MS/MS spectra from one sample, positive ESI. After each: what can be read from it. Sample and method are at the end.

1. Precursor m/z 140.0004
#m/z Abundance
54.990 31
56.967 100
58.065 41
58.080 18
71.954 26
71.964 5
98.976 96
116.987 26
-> Likely inorganic or metal-containing ion. Elutes at 0.1 min.

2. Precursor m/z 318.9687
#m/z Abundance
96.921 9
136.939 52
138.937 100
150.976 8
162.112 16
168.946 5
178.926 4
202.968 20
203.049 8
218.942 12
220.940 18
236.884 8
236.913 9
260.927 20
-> Likely inorganic or metal-containing ion. Elutes at 0.4 min.

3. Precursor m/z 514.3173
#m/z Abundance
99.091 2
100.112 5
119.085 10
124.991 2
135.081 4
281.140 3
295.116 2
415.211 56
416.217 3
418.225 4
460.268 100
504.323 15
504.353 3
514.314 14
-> Low-mass fragments fit 100.112 C6H14N+. Tentative formulas, best first: C30H44NO6+ (score 0.23, explains 80%). Elutes at 0.6 min.

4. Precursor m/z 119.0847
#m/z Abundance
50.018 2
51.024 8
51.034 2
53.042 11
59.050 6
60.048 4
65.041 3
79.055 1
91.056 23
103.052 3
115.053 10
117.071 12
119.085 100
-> Tentative composition C9H11+. A better scan would help confirm this. Elutes at 0.8 min.

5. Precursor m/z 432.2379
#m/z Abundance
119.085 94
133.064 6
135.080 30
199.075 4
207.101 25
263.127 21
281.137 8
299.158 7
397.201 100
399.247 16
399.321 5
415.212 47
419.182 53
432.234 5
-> Precursor loses NH3 to 415.212, H2O + NH3 to 397.201. Low-mass fragments fit 119.085 C9H11+. Elutes at 1.2 min.

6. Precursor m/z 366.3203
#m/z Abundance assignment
57.072 14
88.112 7
89.059 7
119.086 6 C9H11+
133.086 42
177.106 10
195.119 50
195.139 8 C12H19O2+ (C7H25NO3 lost)
196.128 5
279.096 27
349.292 100 C19H41O5+ (NH3 lost)
366.323 17 precursor
-> [M+NH4]+ of C19H40O5; a weak lead is 2-[2-[2-(2-undecoxyethoxy)ethoxy]ethoxy]ethanol, CCCCCCCCCCCOCCOCCOCCOCCO or something close to it. Likely class: Organooxygen compounds. Elutes at 1.5 min.
Possible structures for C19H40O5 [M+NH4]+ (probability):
2-[2-[2-(2-undecoxyethoxy)ethoxy]ethoxy]ethanol, CCCCCCCCCCCOCCOCCOCCOCCO, p=0.54
2-[2-[2-[2-(8-methyldecoxy)ethoxy]ethoxy]ethoxy]ethanol, CCC(C)CCCCCCCOCCOCCOCCOCCO, p=0.03
2-[2-[2-[2-(3-methyldecoxy)ethoxy]ethoxy]ethoxy]ethanol, CCCCCCCC(C)CCOCCOCCOCCOCCO, p=0.03
none of these, p=0.40

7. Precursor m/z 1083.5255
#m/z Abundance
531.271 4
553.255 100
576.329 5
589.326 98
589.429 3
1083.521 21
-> Tentative composition C66H76NaO12+. Another ion of the same compound would help confirm this. Some main peaks are unassigned, so the spectrum may be mixed. Elutes at 2.2 min.

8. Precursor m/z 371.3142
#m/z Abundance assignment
235.242 2
253.251 19 C17H33O+ (C5H10O3 lost)
271.260 3
289.278 1
327.082 2
327.203 3
327.288 100 C20H39O3+ (C2H4O lost)
329.242 9
330.246 1
331.318 2
333.300 3
345.299 42 C20H41O4+ (C2H2 lost)
351.307 43
362.325 5
-> Tentative composition C22H43O4+. Elutes at 3.2 min.

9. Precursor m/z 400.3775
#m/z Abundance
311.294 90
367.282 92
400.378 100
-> Tentative composition C24H50NO3+. Elutes at 3.3 min.

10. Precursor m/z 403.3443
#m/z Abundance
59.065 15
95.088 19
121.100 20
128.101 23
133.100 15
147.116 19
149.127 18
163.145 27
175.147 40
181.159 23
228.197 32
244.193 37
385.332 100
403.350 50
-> Unknown. Elutes at 3.5 min.

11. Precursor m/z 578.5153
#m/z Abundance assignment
135.117 2
247.245 2
268.264 1
303.303 7 C22H39+
321.314 14 C22H41O+
324.323 4
338.340 100 C22H44NO+
341.302 2
350.340 11 C23H44NO+
383.329 50
383.397 49
518.319 5
543.461 2
561.486 17 C36H65O4+ (NH3 lost)
-> Tentative composition C36H68NO4+. A better scan would help confirm this. Elutes at 4.5 min.

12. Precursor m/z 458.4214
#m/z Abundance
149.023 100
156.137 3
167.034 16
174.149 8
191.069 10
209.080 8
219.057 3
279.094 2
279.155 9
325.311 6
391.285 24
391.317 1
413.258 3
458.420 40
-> Tentative composition C27H56NO4+. A better scan would help confirm this. Elutes at 5.1 min.

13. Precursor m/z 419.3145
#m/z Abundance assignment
57.072 1
71.087 1
149.023 84 C8H5O3+
167.035 13 C8H7O4+
191.068 10
209.081 9 C11H13O4+
279.091 1
279.158 10 C16H23O4+ (C10H20 lost)
301.143 5
340.358 5
340.392 1
391.284 26 C24H39O4+ (C2H4 lost)
413.264 100
419.312 2 precursor
-> Ion formula C26H43O4+; adduct and structure open. Likely class: Benzene and substituted derivatives. Elutes at 5.3 min.

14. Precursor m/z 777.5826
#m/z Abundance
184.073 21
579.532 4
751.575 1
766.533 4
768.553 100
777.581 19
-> Tentative composition C42H83NO9P+. The selected precursor is its M+1 isotope peak. Elutes at 6.1 min.

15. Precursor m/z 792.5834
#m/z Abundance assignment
184.073 20 C5H15NO4P+
600.504 1
651.533 24
724.495 1
734.567 1
783.572 15
783.627 11
784.582 1
790.043 1
792.582 100 precursor
-> Probably PC O-38:6, C46H82NO7P, as [M+H]+. A better scan would help confirm this. Elutes at 6.9 min.

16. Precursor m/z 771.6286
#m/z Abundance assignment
184.073 100 C5H15NO4P+
185.076 5
579.532 11
629.549 7
630.552 95
720.587 35 C43H81N2O4P+•
769.145 4
-> Tentatively the lipid SM 39:2;O2 (C44H87N2O6P, [M+H]+). Elutes at 7.3 min.

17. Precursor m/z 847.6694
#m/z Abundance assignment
184.072 17
185.076 2
495.263 3
551.325 3
580.538 10
601.515 3
607.389 4
663.450 11 C35H65N2NaO6P+ (C13H28 lost)
664.595 2
721.503 100
760.586 3
788.608 10
789.617 96 C46H87NaO6P+ (C2H6N2 lost)
847.663 59 precursor
-> Tentative composition C48H93N2NaO6P+. Another ion of the same compound would help confirm this. Elutes at 7.7 min.

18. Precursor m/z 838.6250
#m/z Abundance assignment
184.072 19
264.268 17
614.622 11
619.525 18
632.630 36
650.642 5 C42H84NO3+ (C4H6NaO5P lost)
654.611 6
655.616 34 C41H84O3P+ (C5H6NNaO5 lost)
692.657 5
778.606 8 C44H86NNaO6P+ (C2H4O2 lost)
779.607 79
794.683 93
812.612 100
812.677 62
-> Tentatively the lipid PC 38:1 (C46H90NO8P, [M+Na]+). Another ion of the same compound would help confirm this. Elutes at 8.5 min.

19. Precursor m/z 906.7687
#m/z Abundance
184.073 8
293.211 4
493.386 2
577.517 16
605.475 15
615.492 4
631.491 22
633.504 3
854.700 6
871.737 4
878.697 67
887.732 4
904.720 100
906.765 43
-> Tentative composition C55H104NO8+. A better scan would help confirm this. Some main peaks are unassigned, so the spectrum may be mixed. Elutes at 9.0 min.

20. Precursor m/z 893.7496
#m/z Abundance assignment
59.063 4
551.501 4
563.501 17
565.516 3
575.501 4
577.515 10
578.518 1
589.516 9
591.529 2
603.531 8
846.671 1
862.780 30
867.734 100 C54H100NaO6+ (C2H2 lost)
893.752 79 precursor
-> Tentative composition C56H102NaO6+. Elutes at 10.6 min.

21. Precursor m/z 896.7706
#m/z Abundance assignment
265.252 2
563.504 2
575.506 1
577.517 15 C37H69O4+
589.514 7
591.533 87 C38H71O4+
593.552 5 C38H73O4+
603.533 42 C39H71O4+
605.548 4
617.548 18 C40H73O4+
873.790 2
890.815 100
896.774 30 precursor
-> Tentative composition C57H102NO6+. Elutes at 10.8 min.

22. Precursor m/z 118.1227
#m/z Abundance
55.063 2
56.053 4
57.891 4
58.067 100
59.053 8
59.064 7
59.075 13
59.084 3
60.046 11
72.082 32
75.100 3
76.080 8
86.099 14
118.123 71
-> Tentative composition C6H16NO+. The call may need more than this one scan. Elutes at 11.7 min.

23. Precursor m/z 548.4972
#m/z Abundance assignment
107.050 3
149.060 46 C9H9O2+
163.111 9 C11H15O+
167.069 12 C9H11O3+
205.122 4 C13H17O2+
219.174 3
419.351 85 C27H47O3+ (C8H19N lost)
451.361 3
468.388 9
475.413 100 C31H55O3+ (C4H11N lost)
507.253 2
531.409 8
531.475 7 C35H63O3+ (NH3 lost)
548.501 67 precursor
-> [M+NH4]+ of C35H62O3; probably Irganox 1076, CCCCCCCCCCCCCCCCCCOC(=O)CCc1cc(C(C)(C)C)c(O)c(C(C)(C)C)c1 or a near isomer. Likely class: Fatty Acyls. Elutes at 17.6 min.
Possible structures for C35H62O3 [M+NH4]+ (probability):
Irganox 1076, CCCCCCCCCCCCCCCCCCOC(=O)CCc1cc(C(C)(C)C)c(O)c(C(C)(C)C)c1, p=0.77
octadecyl 3-(2,3-ditert-butyl-4-hydroxyphenyl)propanoate, CCCCCCCCCCCCCCCCCCOC(=O)CCc1ccc(O)c(C(C)(C)C)c1C(C)(C)C, p=0.03
none of these, p=0.20

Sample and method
Source: Homo sapiens
Sample metadata: material: plasma
Study: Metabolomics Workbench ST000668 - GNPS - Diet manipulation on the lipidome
Keywords: Metabolomics Workbench, ST000668, MS analysis
